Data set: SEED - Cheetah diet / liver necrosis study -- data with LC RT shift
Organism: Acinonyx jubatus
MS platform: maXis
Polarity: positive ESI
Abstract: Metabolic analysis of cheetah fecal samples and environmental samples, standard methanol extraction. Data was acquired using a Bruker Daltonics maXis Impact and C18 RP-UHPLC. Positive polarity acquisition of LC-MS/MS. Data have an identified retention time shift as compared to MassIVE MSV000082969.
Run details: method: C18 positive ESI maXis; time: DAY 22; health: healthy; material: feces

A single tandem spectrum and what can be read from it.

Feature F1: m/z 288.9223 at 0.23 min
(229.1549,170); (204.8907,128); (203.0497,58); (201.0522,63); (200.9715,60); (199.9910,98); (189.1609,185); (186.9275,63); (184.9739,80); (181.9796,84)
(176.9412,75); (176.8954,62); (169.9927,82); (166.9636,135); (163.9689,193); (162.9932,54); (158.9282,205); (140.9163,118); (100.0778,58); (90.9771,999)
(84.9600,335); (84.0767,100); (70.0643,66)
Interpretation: Reads as inorganic or metal-containing ion.
